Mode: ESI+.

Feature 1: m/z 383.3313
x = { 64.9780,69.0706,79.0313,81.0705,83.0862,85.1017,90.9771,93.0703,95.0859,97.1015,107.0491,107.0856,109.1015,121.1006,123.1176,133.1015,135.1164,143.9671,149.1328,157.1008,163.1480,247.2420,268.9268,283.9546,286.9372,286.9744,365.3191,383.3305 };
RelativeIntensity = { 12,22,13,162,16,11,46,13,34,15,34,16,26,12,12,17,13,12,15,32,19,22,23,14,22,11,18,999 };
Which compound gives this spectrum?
Likely formula C27H42O ([M+H]+, ion C27H43O+). Likely class: Steroids and steroid derivatives. Elutes at 503 s.
Peaks: 69.0706 = C5H9+ | 81.0705 = C6H9+ | 83.0862 = C6H11+ | 85.1017 = C6H13+ | 93.0703 = C7H9+ | 95.0859 = C7H11+ | 97.1015 = C7H13+ | 107.0491 = C7H7O+ | 107.0856 = C8H11+ | 109.1015 = C8H13+ | 121.1006 = C9H13+ | 123.1176 = C9H15+ | 133.1015 = C10H13+ | 135.1164 = C10H15+ | 149.1328 = C11H17+ | 157.1008 = C12H13+ | 163.1480 = C12H19+ | 247.2420 = C18H31+ | 383.3305 = precursor
Chance of each structure for C27H42O [M+H]+: 19% CC(C)CCCC(C)C1CCC2C3=CC=C4CC(=O)CCC4(C)C3CCC21C | 19% 3,5-cholestadien-7-one, CC(C)CCCC(C)C1CCC2C3C(=O)C=C4C=CCCC4(C)C3CCC12C | 62% something else

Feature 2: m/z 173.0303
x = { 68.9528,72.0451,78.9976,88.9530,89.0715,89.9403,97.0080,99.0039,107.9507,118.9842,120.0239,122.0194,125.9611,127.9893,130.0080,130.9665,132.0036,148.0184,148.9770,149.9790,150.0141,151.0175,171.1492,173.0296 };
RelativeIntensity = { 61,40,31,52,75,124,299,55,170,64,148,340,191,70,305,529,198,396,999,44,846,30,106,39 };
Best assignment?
Formula: undetermined. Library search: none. Elutes at 502 s.

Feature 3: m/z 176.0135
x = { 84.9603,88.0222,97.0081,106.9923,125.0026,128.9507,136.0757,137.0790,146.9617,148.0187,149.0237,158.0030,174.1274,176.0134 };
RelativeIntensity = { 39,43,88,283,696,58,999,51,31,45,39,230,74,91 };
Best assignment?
Neutral losses: H2O to 158.0030. Formula: undetermined. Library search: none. Elutes at 501 s.

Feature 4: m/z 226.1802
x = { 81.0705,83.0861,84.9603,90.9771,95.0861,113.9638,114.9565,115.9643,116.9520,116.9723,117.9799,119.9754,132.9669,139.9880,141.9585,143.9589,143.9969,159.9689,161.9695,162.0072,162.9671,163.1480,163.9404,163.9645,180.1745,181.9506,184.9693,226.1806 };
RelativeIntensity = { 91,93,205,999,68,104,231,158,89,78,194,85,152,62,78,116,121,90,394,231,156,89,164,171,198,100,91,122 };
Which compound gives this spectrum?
Tentative composition C13H24NO2+. Some main peaks are unassigned, so the spectrum may be mixed. Elutes at 506 s.

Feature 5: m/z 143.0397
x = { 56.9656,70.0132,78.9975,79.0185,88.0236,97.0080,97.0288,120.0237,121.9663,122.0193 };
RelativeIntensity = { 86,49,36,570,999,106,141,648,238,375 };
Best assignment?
Formula: undetermined. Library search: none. Elutes at 501 s.

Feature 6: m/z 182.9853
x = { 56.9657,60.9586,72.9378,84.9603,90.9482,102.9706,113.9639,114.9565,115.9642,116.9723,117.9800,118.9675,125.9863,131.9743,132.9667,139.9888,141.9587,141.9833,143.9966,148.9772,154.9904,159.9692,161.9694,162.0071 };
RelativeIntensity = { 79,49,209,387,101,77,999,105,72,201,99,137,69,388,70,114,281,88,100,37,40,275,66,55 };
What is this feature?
Reads as inorganic or metal-containing ion. Elutes at 499 s.

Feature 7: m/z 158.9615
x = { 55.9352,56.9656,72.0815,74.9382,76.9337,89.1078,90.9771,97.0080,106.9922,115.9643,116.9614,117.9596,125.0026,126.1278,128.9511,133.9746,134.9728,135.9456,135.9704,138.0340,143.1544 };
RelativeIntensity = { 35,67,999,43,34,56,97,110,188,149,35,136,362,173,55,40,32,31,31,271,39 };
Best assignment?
Formula: undetermined. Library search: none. Elutes at 505 s.

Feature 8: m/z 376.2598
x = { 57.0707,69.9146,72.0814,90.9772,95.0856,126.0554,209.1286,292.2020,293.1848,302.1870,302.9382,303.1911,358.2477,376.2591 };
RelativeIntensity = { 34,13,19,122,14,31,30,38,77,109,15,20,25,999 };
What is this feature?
Tentative composition C21H34N3O3+. Elutes at 498 s.
Peaks: 57.0707 = C4H9+ | 72.0814 = C4H10N+ | 95.0856 = C7H11+ | 126.0554 = C6H8NO2+ | 209.1286 = C11H17N2O2+ | 292.2020 = C16H26N3O2+ (C5H8O lost) | 302.1870 = C17H24N3O2+ (C4H10O lost) | 376.2591 = precursor

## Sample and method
Sample origin: Streptomyces nojiriensis
Instrument: Q Exactive HF
Study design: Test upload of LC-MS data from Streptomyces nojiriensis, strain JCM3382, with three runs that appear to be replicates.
Sample metadata: strain: JCM3382
Project: Test upload 20210730 test Data set
Tags: none
